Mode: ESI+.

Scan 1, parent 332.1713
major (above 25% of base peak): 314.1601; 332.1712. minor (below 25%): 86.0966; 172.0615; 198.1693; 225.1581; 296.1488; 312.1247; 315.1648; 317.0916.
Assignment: Precursor loses H2O to 314.1601. Fragments with one fitting formula: 172.0615 C8H6N5+, 86.0966 C5H12N+. Formula candidates: C16H22N5O3+ (score 0.38, explains 49%). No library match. Elutes at 175 s.

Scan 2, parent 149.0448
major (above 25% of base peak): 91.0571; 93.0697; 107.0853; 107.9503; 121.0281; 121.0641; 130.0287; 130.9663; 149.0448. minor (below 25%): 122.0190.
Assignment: No confident formula. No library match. Elutes at 175 s.

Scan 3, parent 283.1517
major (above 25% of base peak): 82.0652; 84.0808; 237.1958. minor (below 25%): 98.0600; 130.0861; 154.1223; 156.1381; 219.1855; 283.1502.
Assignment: Fragments with one fitting formula: 154.1223 C9H16NO+, 130.0861 C6H12NO2+, 98.0600 C5H8NO+, 84.0808 C5H10N+, 82.0652 C5H8N+. Possible markers: 84.0808 (lysine or pipecolate immonium). No confident formula. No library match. Elutes at 177 s.

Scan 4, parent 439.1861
major (above 25% of base peak): 72.0809 [C4H10N+]; 201.0540 [C12H9O3+]; 256.0598 [C14H10NO4+]; 323.0905 [C19H15O5+]; 422.1585 [C24H24NO6+]; 439.1845 [C24H27N2O6+ precursor]. minor (below 25%): 147.0444 [C9H7O2+]; 204.1023 [C12H14NO2+]; 291.0645 [C18H11O4+]; 298.1061 [C17H16NO4+].
Assignment: C24H27N2O6+; most likely C24H26N2O6 as [M+H]+. No structure assigned. (p = 0.86). Elutes at 178 s.

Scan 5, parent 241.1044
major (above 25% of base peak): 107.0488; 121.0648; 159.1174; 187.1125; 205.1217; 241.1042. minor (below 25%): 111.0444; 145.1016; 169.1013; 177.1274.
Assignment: Fragments with one fitting formula: 169.1013 C13H13+. No confident formula. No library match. Elutes at 178 s.

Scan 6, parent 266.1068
major (above 25% of base peak): 182.0493 [C6H8N5S+ (piece *Nc1nc(SC)nc2nc[nH]c12)]; 248.0957 [C11H14N5S+]; 266.1070 [C11H16N5OS+ precursor]. minor (below 25%): 231.0696 [C11H11N4S+].
Assignment: Likely CSc1nc(NCC=C(C)CO)c2[nH]cnc2n1 (C11H15N5OS, [M+H]+). (p = 0.79). Elutes at 179 s.
Candidates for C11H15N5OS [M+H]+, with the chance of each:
0.79 CSc1nc(NCC=C(C)CO)c2[nH]cnc2n1
0.21 other

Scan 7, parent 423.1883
major (above 25% of base peak): 423.1888 [C22H28N2NaO5+ precursor]. minor (below 25%): 51.0220 [C4H3+]; 70.8842; 70.9783; 82.9522; 84.0803 [C5H10N+]; 110.0708; 154.0853 [C8H12NO2+]; 271.0595 [C15H11O5+].
Assignment: C22H28N2NaO5+; most likely C22H28N2O5 as [M+Na]+. No structure assigned. Another ion of the same compound would help confirm this. (p = 0.84). Elutes at 181 s.

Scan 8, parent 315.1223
major (above 25% of base peak): 107.0489 [C7H7O+]; 149.0596 [C9H9O2+]. minor (below 25%): 123.0440 [C7H7O2+]; 150.1764; 198.0200; 270.2055; 279.1011 [C18H15O3+]; 283.1010; 297.1095; 297.2280.
Assignment: C18H19O5+; most likely C18H18O5 as [M+H]+. No structure assigned. Class: Furanoid lignans. (p = 0.94). Elutes at 182 s.
Candidates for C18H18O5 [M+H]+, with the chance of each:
0.06 4'-Hydroxyenterolactone, O=C1OCC(Cc2ccc(O)c(O)c2)C1Cc1cccc(O)c1
0.05 2'-Hydroxyenterolactone, O=C1OCC(Cc2cccc(O)c2O)C1Cc1cccc(O)c1
0.05 5-Hydroxyenterolactone, O=C1OCC(Cc2cccc(O)c2)C1Cc1cc(O)cc(O)c1
0.04 6'-Hydroxyenterolactone, O=C1OCC(Cc2cc(O)ccc2O)C1Cc1cccc(O)c1
0.80 other

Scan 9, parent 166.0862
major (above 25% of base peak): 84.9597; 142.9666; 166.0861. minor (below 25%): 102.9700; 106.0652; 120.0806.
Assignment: The ion is C9H12NO2+. Much of the strong signal is not assigned to this ion. Elutes at 182 s.

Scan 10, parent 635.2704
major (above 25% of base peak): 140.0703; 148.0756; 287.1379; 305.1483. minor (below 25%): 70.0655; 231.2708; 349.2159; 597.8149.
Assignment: C31H41N2O12+; most likely C31H40N2O12 as [M+H]+. No structure assigned. What was isolated is the M+2 isotope of that ion. (p = 0.74). Elutes at 185 s.

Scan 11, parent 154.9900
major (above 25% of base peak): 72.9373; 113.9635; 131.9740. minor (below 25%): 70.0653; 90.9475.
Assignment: Reads as inorganic or metal-containing ion. (p = 0.80). Elutes at 186 s.

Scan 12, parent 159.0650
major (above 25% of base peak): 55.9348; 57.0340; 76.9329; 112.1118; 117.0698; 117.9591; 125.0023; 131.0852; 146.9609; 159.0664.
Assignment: Fragments with one fitting formula: 57.0340 C3H5O+. No confident formula. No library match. Elutes at 186 s.

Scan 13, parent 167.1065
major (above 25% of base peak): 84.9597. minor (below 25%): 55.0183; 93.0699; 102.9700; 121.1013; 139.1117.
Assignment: The ion is C10H15O2+. Much of the strong signal is not assigned to this ion. Elutes at 186 s.

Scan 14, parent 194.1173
major (above 25% of base peak): 135.0437 [C8H7O2+]; 194.1171 [C11H16NO2+ precursor]. minor (below 25%): 58.0655 [C3H8N+].
Assignment: Tentatively (4-carboxyphenyl)methyl-trimethylazanium, C[N+](C)(C)Cc1ccc(C(=O)O)cc1 or a related isomer (C11H16NO2, [M]+). (p = 0.52). Elutes at 188 s.
Candidates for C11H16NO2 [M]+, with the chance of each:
0.50 (4-carboxyphenyl)methyl-trimethylazanium, C[N+](C)(C)Cc1ccc(C(=O)O)cc1
0.06 (3-carboxyphenyl)methyl-trimethylazanium, C[N+](C)(C)Cc1cccc(C(=O)O)c1
0.44 other

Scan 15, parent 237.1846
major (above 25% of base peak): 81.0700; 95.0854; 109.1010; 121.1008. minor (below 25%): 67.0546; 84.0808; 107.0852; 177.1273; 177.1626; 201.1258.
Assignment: Fragments with one fitting formula: 121.1008 C9H13+, 109.1010 C8H13+, 107.0852 C8H11+, 95.0854 C7H11+, 81.0700 C6H9+, 67.0546 C5H7+. No confident formula. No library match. Elutes at 188 s.

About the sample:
Species: Mus musculus
Acquired on: Q Exactive
Strain: C57BL/6N
Extract: methanol-water (1:1)
Material: stool
Sleep: sleep deprivation
Method: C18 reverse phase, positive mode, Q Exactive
Time: post stress
Latitude and longitude as deposited: 42.06 N, 87.67 W
Treatment: BBS (control)
Title: ONR Primary - Stool
Tags: sleep, GNPS, ONR, Stool, Metabolomics
